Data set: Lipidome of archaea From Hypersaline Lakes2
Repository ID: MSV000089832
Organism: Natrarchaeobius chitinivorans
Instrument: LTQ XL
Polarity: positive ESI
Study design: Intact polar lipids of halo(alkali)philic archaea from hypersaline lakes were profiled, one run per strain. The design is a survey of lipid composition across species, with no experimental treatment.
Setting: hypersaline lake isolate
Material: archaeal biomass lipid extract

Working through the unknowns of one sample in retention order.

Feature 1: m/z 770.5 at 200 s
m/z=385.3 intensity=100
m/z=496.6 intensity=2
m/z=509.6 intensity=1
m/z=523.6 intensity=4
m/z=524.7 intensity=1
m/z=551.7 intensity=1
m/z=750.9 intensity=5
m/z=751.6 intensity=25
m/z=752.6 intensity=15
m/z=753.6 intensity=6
Best ion formula, uncertain: C42H77NO9P+.

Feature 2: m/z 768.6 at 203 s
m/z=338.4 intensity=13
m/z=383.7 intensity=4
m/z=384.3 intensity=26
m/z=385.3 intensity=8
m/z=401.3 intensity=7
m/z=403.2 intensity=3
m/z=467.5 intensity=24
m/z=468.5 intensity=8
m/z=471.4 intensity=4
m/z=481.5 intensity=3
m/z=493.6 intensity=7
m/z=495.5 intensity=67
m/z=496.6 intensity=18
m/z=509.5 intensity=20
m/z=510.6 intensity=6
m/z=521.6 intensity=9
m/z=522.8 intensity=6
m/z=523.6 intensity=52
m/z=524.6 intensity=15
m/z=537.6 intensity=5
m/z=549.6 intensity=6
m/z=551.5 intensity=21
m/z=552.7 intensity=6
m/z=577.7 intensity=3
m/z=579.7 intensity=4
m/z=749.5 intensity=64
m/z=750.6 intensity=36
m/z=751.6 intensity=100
Best ion formula, uncertain: C45H86NO8+.

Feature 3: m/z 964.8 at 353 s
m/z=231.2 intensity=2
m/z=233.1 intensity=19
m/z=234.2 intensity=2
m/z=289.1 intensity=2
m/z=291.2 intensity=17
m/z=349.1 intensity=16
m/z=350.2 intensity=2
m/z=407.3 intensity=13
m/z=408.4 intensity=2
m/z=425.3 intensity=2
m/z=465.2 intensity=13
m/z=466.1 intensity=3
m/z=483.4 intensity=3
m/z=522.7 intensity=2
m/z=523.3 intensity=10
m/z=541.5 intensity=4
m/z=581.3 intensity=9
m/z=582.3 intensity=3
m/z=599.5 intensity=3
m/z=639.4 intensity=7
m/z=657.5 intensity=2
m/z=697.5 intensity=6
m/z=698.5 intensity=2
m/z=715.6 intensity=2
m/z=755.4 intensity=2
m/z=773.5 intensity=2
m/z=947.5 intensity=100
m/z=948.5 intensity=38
Best ion formula, uncertain: C62H110NO6+.

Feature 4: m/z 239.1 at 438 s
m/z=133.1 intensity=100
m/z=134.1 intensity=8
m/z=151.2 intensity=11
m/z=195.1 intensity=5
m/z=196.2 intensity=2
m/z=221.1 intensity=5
Best ion formula, uncertain: C12H19N2O3+.

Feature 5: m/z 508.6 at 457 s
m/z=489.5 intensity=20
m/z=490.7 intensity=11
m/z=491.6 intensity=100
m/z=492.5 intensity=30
Likely inorganic or metal-containing ion.

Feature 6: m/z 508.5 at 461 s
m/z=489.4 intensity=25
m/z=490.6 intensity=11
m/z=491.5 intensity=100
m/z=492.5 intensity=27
Likely inorganic or metal-containing ion.

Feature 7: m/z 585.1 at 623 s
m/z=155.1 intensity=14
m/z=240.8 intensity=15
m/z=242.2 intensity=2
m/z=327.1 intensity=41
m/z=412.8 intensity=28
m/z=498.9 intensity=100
Likely inorganic or metal-containing ion.

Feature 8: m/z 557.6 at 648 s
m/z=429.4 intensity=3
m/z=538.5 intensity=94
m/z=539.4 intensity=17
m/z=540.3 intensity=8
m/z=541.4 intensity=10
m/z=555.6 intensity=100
Likely inorganic or metal-containing ion.
